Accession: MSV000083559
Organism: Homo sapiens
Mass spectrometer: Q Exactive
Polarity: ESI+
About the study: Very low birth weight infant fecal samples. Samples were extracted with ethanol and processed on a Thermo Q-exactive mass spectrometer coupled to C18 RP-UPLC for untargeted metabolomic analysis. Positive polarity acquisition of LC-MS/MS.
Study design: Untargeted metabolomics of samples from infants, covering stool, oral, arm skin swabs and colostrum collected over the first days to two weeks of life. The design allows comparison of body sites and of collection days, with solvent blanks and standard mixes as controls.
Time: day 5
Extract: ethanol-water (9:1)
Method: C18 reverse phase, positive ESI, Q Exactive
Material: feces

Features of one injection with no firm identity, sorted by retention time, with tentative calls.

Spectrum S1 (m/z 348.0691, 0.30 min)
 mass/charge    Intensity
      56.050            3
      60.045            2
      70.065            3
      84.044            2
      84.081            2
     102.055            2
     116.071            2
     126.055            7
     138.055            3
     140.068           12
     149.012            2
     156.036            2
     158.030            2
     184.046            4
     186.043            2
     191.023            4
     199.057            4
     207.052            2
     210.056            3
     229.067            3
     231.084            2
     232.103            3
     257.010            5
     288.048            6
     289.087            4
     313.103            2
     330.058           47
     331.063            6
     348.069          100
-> Likely adenosine 5'-monophosphate, Nc1ncnc2c1ncn2C1OC(COP(=O)(O)O)C(O)C1O or a close isomer (C10H14N5O7P, [M+H]+). A better scan would help confirm this. (p = 0.75).
Possible structures for C10H14N5O7P [M+H]+ (probability): adenosine 5'-monophosphate, Nc1ncnc2c1ncn2C1OC(COP(=O)(O)O)C(O)C1O: 0.33; 2'-Adenylic acid, Nc1ncnc2c1ncn2C1OC(CO)C(O)C1OP(=O)(O)O: 0.11; 3'-AMP, Nc1ncnc2c1ncn2C1OC(CO)C(OP(=O)(O)O)C1O: 0.10; something else: 0.46
Peaks: 56.050 C3H6N+; 60.045 C2H6NO+; 70.065 C4H8N+; 84.044 C4H6NO+; 84.081 C5H10N+; 102.055 C4H8NO2+; 116.071 C5H10NO2+; 126.055 C6H8NO2+; 149.012 C3H6N2O3P+ loss of C7H9N3O4; 191.023 C5H8N2O4P+ loss of C5H7N3O3; 207.052 C8H7N4O3+ loss of C2H8NO4P; 232.103 C7H14N5O4+ loss of C3HO3P; 288.048 C8H11N5O5P+ loss of C2H4O2; 330.058 C10H13N5O6P+ loss of H2O; 348.069 precursor

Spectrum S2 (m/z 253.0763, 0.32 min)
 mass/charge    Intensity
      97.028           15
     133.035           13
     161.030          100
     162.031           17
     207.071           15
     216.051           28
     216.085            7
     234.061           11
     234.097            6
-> Candidate ion formulas, none certain: C10H13N4O2S+, score 0.11. Mass differences fit CH2O2 to 207.071.

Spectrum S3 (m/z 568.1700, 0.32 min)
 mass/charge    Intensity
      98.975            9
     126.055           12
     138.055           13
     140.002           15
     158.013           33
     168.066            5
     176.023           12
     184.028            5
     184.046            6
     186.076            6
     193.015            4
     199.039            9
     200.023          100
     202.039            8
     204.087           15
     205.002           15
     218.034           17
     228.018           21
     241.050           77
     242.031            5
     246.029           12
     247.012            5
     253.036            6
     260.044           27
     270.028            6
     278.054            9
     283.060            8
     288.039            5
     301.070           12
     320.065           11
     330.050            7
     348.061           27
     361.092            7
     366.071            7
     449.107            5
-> Candidate ion formulas, none certain: C22H36NO12P2+, score 0.38.

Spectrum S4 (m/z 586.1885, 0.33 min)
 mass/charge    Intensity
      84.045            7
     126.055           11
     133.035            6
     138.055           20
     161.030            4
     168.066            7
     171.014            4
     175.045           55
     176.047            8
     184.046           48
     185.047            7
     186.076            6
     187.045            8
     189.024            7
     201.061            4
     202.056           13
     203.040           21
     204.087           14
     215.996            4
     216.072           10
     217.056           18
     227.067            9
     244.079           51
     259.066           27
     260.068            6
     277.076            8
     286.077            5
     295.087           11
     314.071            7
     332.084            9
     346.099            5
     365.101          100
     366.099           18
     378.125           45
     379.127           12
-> Best ion formula, uncertain: C27H33NNaO12+. A better scan would help confirm this. (p = 0.81).
Peaks: 84.045 C4H6NO+; 126.055 C6H8NO2+; 138.055 C7H8NO2+; 168.066 C8H10NO3+; 171.014 C3H7O8+; 184.046 C4H10NO7+; 186.076 C8H12NO4+; 187.045 C4H11O8+; 189.024 C3H9O9+; 201.061 C5H13O8+; 202.056 C4H12NO8+; 203.040 C4H11O9+; 204.087 C8H14NO5+; 216.072 C5H14NO8+; 217.056 C5H13O9+; 227.067 C12H12NaO3+; 244.079 C8H15NNaO6+; 259.066 C7H15O10+; 277.076 C7H17O11+; 286.077 C8H16NO10+; 332.084 C9H18NO12+; 346.099 C10H20NO12+

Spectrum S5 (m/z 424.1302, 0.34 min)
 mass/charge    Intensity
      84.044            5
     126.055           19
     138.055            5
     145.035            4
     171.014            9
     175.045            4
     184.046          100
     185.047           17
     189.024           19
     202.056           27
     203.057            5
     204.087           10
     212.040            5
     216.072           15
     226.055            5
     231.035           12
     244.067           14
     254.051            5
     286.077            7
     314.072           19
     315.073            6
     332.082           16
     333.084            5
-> Candidate ion formulas, none certain: C16H26NO10S+, score 0.19. Mass differences fit C6H12O6 to 244.067.

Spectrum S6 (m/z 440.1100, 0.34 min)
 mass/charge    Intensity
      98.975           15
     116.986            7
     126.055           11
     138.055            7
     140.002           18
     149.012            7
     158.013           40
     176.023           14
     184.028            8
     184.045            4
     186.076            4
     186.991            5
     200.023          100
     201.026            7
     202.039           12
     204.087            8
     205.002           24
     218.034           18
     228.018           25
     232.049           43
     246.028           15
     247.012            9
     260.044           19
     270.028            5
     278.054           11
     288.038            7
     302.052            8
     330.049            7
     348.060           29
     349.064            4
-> Likely metal adduct ion. (p = 0.52)

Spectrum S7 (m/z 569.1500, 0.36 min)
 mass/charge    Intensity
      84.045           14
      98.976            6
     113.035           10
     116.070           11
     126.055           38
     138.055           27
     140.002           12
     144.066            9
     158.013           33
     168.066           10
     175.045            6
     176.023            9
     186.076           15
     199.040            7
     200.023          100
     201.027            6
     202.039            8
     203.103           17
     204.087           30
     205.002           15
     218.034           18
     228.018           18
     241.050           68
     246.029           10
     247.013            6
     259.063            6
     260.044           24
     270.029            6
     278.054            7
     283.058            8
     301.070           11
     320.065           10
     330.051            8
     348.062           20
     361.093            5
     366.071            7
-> By mass alone: 144.066 C6H10NO3+, 116.070 C5H10NO2+, 84.045 C4H6NO+.

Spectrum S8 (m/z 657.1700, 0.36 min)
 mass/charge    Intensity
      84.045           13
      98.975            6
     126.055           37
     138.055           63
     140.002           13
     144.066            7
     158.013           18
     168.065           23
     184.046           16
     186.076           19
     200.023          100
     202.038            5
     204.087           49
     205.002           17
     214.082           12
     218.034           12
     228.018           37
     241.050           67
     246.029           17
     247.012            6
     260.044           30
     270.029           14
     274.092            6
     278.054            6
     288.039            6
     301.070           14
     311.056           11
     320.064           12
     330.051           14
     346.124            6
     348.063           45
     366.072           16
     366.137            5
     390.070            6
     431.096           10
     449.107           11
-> By mass alone: 144.066 C6H10NO3+, 84.045 C4H6NO+.
